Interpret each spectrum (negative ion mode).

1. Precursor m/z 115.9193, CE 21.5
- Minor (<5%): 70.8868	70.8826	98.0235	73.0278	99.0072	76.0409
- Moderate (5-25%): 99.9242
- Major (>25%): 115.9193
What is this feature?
Likely inorganic or metal-containing ion. A better scan would help confirm this. Eluted at 22.3 min.

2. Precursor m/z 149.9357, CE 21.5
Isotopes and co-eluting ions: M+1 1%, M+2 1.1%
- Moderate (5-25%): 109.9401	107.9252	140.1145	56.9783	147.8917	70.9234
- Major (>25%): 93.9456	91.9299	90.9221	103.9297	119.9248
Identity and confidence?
Likely inorganic or metal-containing ion. Eluted at 22.3 min.

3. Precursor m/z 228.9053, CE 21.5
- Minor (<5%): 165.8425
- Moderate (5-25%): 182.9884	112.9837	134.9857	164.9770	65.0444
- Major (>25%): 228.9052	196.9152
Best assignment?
Likely inorganic or metal-containing ion. Eluted at 22.4 min.

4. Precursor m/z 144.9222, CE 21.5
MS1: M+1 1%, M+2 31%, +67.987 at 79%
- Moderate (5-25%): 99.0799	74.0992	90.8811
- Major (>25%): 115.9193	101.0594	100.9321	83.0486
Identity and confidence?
Likely inorganic or metal-containing ion. Eluted at 22.4 min.

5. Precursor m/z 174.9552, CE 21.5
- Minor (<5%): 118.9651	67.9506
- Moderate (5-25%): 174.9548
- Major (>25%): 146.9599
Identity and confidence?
Likely inorganic or metal-containing ion. A better scan would help confirm this. Eluted at 22.4 min.

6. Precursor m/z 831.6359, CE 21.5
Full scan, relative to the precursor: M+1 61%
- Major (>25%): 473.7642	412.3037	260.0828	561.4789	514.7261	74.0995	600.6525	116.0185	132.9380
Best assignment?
Tentative composition C50H87O9-. A better scan would help confirm this. Much of the strong signal is not assigned to this ion. Eluted at 22.4 min.

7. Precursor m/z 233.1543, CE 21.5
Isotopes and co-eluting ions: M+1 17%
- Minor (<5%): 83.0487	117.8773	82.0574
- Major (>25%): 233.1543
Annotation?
Likely inorganic or metal-containing ion. A better scan would help confirm this. Eluted at 22.4 min.

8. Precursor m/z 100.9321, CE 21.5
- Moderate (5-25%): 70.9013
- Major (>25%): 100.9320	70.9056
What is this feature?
Likely inorganic or metal-containing ion. A better scan would help confirm this. Eluted at 22.4 min.

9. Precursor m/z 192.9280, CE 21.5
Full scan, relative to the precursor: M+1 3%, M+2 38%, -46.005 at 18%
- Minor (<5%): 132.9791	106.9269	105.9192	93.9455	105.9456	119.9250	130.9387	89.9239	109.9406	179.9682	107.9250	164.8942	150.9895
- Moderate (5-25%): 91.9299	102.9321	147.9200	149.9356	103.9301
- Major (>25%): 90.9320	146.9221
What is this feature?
Likely inorganic or metal-containing ion. Eluted at 22.4 min.

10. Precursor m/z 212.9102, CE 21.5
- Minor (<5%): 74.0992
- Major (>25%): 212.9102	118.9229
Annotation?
Likely inorganic or metal-containing ion. A better scan would help confirm this. Eluted at 22.4 min.

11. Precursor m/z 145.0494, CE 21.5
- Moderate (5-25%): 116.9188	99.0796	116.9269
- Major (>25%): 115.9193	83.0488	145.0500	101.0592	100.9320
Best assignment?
Likely inorganic or metal-containing ion. A better scan would help confirm this. The spectrum may be mixed. Eluted at 22.4 min.

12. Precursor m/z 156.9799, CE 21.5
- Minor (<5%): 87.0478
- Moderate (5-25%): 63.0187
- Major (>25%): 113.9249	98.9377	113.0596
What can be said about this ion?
Likely inorganic or metal-containing ion. Eluted at 22.4 min.

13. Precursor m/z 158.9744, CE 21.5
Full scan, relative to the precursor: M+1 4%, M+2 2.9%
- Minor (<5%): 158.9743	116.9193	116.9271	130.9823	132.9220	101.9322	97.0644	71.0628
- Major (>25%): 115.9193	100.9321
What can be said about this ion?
Likely inorganic or metal-containing ion. Eluted at 22.5 min.

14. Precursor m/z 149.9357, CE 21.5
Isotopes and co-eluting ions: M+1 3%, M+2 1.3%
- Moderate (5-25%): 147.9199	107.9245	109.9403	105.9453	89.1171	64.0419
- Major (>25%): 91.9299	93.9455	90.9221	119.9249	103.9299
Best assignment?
Likely inorganic or metal-containing ion. Eluted at 22.5 min.

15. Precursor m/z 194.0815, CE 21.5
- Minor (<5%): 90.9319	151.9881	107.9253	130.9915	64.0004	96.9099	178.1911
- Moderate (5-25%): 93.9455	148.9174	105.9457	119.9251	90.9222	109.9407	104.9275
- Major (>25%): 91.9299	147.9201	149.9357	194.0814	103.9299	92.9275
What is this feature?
Likely inorganic or metal-containing ion. The spectrum may be mixed. Eluted at 22.5 min.

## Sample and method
Organism: Solanum lycopersicum
Instrument: Thermo Q Exactive Plus Orbitrap
Strain: Moneymaker
Material: roots
Treatment: control (no waterlogging)
Method: C30 reversed phase, negative mode
Extract: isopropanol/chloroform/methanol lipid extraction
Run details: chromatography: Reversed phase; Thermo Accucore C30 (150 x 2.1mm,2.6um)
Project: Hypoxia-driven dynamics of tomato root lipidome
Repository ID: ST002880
